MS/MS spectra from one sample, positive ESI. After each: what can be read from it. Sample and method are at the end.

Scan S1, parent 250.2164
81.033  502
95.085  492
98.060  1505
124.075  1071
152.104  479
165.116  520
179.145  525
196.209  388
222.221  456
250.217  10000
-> A weak lead: FA 12:2 amide of pyrrolidine, C16H27NO, [M+H]+. (p = 0.68). RT 447 s.
Fragment ions: 250.217 C16H28NO+ (precursor); 222.221 C15H28N+ (CO lost); 124.075 C7H10NO+ (C9H18 lost); 98.060 C5H8NO+ (C11H20 lost); 95.085 C7H11+ (C9H17NO lost); 81.033 C5H5O+ (C11H23N lost)

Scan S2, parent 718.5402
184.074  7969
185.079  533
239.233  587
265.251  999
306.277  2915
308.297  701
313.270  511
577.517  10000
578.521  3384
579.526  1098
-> Tentative composition C39H77NO8P+. A better scan would help confirm this. RT 527 s.

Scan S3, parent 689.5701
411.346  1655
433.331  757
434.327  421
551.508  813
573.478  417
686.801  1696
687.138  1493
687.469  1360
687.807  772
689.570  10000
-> Tentative composition C41H78NaO6+. RT 729 s.

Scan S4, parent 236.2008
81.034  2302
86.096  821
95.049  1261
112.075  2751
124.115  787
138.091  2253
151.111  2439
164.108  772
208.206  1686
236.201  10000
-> Probably FA 10:2 amide of piperidine, C15H25NO, as [M+H]+. (p = 0.75). RT 427 s.
Fragment ions: 236.201 C15H26NO+ (precursor); 208.206 C14H26N+ (CO lost); 151.111 C10H15O+ (C5H11N lost); 138.091 C8H12NO+ (C7H14 lost); 112.075 C6H10NO+ (C9H16 lost); 95.049 C6H7O+ (C9H19N lost); 86.096 C5H12N+ (C10H14O lost); 81.034 C5H5O+ (C10H21N lost)

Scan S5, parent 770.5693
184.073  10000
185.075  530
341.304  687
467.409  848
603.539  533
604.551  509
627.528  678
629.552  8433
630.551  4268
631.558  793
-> Composition C43H81NO8P+; not identified further. RT 614 s.

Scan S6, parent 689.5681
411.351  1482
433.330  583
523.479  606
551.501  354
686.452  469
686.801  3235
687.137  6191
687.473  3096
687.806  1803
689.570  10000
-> Tentative composition C41H78NaO6+. Much of the strong signal is not assigned to this ion. RT 725 s.

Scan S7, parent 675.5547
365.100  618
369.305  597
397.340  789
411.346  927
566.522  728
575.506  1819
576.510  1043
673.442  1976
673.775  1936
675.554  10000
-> Tentative composition C40H76NaO6+. A better scan would help confirm this. RT 606 s.

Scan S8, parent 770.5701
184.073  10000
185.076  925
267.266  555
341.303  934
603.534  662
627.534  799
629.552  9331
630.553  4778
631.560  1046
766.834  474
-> Composition C43H81NO8P+; not identified further. RT 612 s.

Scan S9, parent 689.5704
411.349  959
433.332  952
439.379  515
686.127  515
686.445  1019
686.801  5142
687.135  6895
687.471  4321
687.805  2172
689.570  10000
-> Tentative composition C41H78NaO6+. Much of the strong signal is not assigned to this ion. RT 724 s.

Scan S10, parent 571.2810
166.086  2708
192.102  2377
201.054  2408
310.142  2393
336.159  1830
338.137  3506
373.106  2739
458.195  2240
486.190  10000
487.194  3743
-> [M+H]+ of C34H38N2O6; a weak lead is O=C(C1C=CC(c2ccc3c(c2)OCO3)C(C=Cc2ccc3c(c2)OCO3)C1C(=O)N1CCCCC1)N1CCCCC1 or something close to it. (p = 0.51). RT 431 s.
Fragment ions: 486.190 C29H28NO6+ (C5H11N lost); 458.195 C28H28NO5+ (C6H11NO lost); 373.106 C23H17O5+ (C11H22N2O lost); 338.137 C20H20NO4+; 336.159 C21H22NO3+; 310.142 C19H20NO3+; 201.054 C12H9O3+; 192.102 C11H14NO2+; 166.086 C9H12NO2+
Candidates for C34H38N2O6 [M+H]+, with the chance of each: 29% O=C(C1C=CC(c2ccc3c(c2)OCO3)C(C=Cc2ccc3c(c2)OCO3)C1C(=O)N1CCCCC1)N1CCCCC1; 13% O=C(C1C=CC(c2ccc3c(c2)OCO3)C(C(=O)N2CCCCC2)C1C=Cc1ccc2c(c1)OCO2)N1CCCCC1; 5% Pipercyclobutanamide A(rel), O=C(C=CC1C(C=Cc2ccc3c(c2)OCO3)C(C(=O)N2CCCCC2)C1c1ccc2c(c1)OCO2)N1CCCCC1; 5% O=C(C=CC1C(c2ccc3c(c2)OCO3)C=CC(C(=O)N2CCCCC2)C1c1ccc2c(c1)OCO2)N1CCCCC1; 3% O=C(C1C(C=Cc2ccc3c(c2)OCO3)C(C=Cc2ccc3c(c2)OCO3)C1C(=O)N1CCCCC1)N1CCCCC1; 45% other

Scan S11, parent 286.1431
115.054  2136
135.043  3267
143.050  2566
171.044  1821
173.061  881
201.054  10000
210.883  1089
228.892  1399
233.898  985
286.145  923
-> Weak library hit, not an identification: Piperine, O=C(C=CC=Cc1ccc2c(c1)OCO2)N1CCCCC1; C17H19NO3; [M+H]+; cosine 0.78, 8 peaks. Tentative formulas, best first: C17H20NO3+ 0.49. Fragments with one fitting formula: 115.054 C9H7+. RT 627 s.

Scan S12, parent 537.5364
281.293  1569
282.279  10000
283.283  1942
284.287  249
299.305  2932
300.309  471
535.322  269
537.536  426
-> [M+H]+ of C34H68N2O2; a weak lead is N-[2-(hexadecanoylamino)ethyl]hexadecanamide, CCCCCCCCCCCCCCCC(=O)NCCNC(=O)CCCCCCCCCCCCCCC or something close to it. (p = 0.68). RT 721 s.
Fragment ions: 537.536 C34H69N2O2+ (precursor); 299.305 C18H39N2O+; 282.279 C18H36NO+; 281.293 C18H37N2+
Candidates for C34H68N2O2 [M+H]+, with the chance of each: 68% N-[2-(hexadecanoylamino)ethyl]hexadecanamide, CCCCCCCCCCCCCCCC(=O)NCCNC(=O)CCCCCCCCCCCCCCC; 32% other

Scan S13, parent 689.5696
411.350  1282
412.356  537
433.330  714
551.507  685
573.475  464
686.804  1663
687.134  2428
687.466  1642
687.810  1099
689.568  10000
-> Tentative composition C41H78NaO6+. RT 727 s.

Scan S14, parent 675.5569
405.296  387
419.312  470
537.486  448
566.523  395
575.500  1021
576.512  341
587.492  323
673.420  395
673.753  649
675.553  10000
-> Tentative composition C42H75O6+. RT 624 s.

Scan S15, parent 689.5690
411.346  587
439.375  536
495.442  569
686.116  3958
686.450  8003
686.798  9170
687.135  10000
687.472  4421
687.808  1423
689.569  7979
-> Tentative composition C41H78NaO6+. Much of the strong signal is not assigned to this ion. RT 715 s.

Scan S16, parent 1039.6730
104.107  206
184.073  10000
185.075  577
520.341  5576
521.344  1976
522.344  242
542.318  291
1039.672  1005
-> Tentative composition C52H101N2O14P2+. (p = 0.84). RT 405 s.
Fragment ions: 1039.672 C52H101N2O14P2+ (precursor); 184.073 C5H15NO4P+

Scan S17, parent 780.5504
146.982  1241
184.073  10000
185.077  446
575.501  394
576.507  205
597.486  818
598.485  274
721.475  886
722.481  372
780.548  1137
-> Tentative composition C42H80NNaO8P+. (p = 0.62). RT 534 s.
Fragment ions: 780.548 C42H80NNaO8P+ (precursor); 721.475 C39H71NaO8P+ (C3H9N lost); 597.486 C39H65O4+ (C3H15NNaO4P lost); 146.982 C2H5NaO4P+

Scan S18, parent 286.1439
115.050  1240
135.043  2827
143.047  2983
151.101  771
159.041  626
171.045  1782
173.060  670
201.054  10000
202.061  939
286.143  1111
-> Tentative composition C17H20NO3+. The call may need more than this one scan. (p = 0.56). RT 417 s.
Fragment ions: 286.143 C17H20NO3+ (precursor); 201.054 C12H9O3+ (C5H11N lost); 135.043 C8H7O2+ (C9H13NO lost)

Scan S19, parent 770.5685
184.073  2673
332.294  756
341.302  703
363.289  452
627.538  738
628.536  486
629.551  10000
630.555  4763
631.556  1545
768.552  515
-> Composition C43H81NO8P+; not identified further. RT 598 s.

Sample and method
Source given for the study: food fermentation metagenome
Instrument: maXis
Preparation in this study: Standard ethanol extraction; C18 reversed-phase UHPLC, Bruker maXis Impact, positive polarity data-dependent LC-MS/MS.
Sample: extract: ethanol; dose: 7 uL injection; method: maXis Impact, C18 RP-UHPLC, positive mode LC-MS/MS
Study: GFOP - Food - Plate4 fermented
Accession: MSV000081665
